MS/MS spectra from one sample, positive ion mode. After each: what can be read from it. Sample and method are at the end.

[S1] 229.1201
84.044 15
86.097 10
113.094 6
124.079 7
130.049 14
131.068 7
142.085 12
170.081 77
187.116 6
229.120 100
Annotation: Ion formula C10H17N2O4+; adduct and structure open. Class: Carboxylic acids and derivatives. This scan alone may not settle the call. Estimated probability 0.92. It comes off at 1.7 min.
Peak assignments: 84.044: C4H6NO+ | 86.097: C5H12N+ | 170.081: C8H12NO3+ (C2H5NO lost) | 229.120: C10H17N2O4+ (precursor)

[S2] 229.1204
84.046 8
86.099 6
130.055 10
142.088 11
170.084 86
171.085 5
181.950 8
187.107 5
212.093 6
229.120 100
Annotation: Tentative composition C10H17N2O4+. The call may need more than this one scan. It comes off at 1.7 min.

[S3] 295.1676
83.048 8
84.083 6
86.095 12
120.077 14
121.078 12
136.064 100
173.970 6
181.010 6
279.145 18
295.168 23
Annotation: Ion C15H23N2O4+, likely [M+H]+ of C15H22N2O4; structure open. This scan alone may not settle the call. Estimated probability 0.75. It comes off at 1.8 min.
Peak assignments: 136.064: C7H8N2O+• | 295.168: C15H23N2O4+ (precursor)

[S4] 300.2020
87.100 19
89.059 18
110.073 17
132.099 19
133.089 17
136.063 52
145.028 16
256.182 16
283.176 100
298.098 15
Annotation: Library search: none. Formula: undetermined. Neutral losses: NH3 to 283.176. Small ions: 89.059 C4H9O2+. Possible markers: 89.059 (polyethylene glycol unit). It comes off at 1.8 min.

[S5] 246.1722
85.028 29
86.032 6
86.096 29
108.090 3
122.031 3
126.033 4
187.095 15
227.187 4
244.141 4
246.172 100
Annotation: Ion formula C12H24NO4+; adduct and structure open. This scan alone may not settle the call. Estimated probability 0.91. It comes off at 1.8 min.
Peak assignments: 85.028: C4H5O2+ | 86.096: C5H12N+ | 246.172: C12H24NO4+ (precursor)

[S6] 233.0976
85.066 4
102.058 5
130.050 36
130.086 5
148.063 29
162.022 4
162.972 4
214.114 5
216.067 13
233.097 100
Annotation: Ion formula C9H17N2O3S+; adduct and structure open. This scan alone may not settle the call. It comes off at 1.8 min.

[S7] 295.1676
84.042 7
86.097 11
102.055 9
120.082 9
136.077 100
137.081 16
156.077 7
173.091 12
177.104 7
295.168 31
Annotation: [M+H]+ of C15H22N2O4; a weak lead is H-Tyr-Leu-OH, CC(C)CC(NC(=O)C(N)Cc1ccc(O)cc1)C(=O)O or something close to it. Class: Carboxylic acids and derivatives. Estimated probability 0.58. It comes off at 1.8 min.
Peak assignments: 86.097: C5H12N+ | 102.055: C4H8NO2+ | 120.082: C8H10N+ | 136.077: C8H10NO+ | 177.104: C10H13N2O+ | 295.168: C15H23N2O4+ (precursor)
Ranked candidates for C15H22N2O4 [M+H]+: H-Tyr-Leu-OH, CC(C)CC(NC(=O)C(N)Cc1ccc(O)cc1)C(=O)O (0.14) | H-Tyr-Ile-OH, CCC(C)C(NC(=O)C(N)Cc1ccc(O)cc1)C(=O)O (0.03) | none of these (0.83)

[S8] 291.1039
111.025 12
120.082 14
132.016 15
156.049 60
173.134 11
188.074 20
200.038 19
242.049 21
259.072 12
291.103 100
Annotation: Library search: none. Formula: undetermined. It comes off at 1.8 min.

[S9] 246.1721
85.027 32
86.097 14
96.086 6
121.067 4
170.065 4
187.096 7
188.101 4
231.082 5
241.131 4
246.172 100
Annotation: Tentative composition C12H24NO4+. This scan alone may not settle the call. It comes off at 1.8 min.

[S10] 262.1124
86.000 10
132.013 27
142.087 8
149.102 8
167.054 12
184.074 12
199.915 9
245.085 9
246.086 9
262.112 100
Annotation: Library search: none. Ranked ion formulas (unconfirmed): C11H20NO4S+ (score 0.29, explains 45%). It comes off at 2.0 min.

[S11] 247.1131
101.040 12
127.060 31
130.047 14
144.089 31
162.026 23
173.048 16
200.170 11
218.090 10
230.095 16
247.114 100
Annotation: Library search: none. Formula: undetermined. It comes off at 2.0 min.

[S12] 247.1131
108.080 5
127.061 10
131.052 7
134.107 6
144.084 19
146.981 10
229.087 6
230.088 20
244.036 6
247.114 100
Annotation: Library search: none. Formula: undetermined. It comes off at 2.0 min.

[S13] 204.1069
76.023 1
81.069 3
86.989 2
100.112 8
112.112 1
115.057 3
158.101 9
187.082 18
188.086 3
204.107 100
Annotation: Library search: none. Formula: undetermined. Neutral losses: CH2O2 to 158.101. Small ions: 112.112 C7H14N+, 100.112 C6H14N+. It comes off at 2.1 min.

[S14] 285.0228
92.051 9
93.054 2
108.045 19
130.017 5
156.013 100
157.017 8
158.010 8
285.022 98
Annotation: [M+H]+ of C10H9ClN4O2S; best candidate, uncertain: Sulfachloropyridazine, Nc1ccc(S(=O)(=O)Nc2ccc(Cl)nn2)cc1. Class: Benzene and substituted derivatives. Estimated probability 0.61. It comes off at 2.2 min.
Peak assignments: 108.045: C6H6NO+ | 130.017: C4H5ClN3+ | 156.013: C6H6NO2S+ | 285.022: C10H10ClN4O2S+ (precursor)
Ranked candidates for C10H9ClN4O2S [M+H]+: Sulfachloropyridazine, Nc1ccc(S(=O)(=O)Nc2ccc(Cl)nn2)cc1 (0.61) | Sulfaclozine, Nc1ccc(S(=O)(=O)Nc2cncc(Cl)n2)cc1 (0.04) | none of these (0.35)

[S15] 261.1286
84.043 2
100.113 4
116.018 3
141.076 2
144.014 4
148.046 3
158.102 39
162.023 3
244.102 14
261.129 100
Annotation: Ion C11H21N2O3S+, likely [M+H]+ of C11H20N2O3S; structure open. It comes off at 2.3 min.

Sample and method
Species: Mus musculus
Instrument: Bruker impact HD (Q-TOF)
Preparation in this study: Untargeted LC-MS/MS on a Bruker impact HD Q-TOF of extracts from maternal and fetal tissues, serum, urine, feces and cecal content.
Time: embryonic day 17.5
Material: maternal brain
Title: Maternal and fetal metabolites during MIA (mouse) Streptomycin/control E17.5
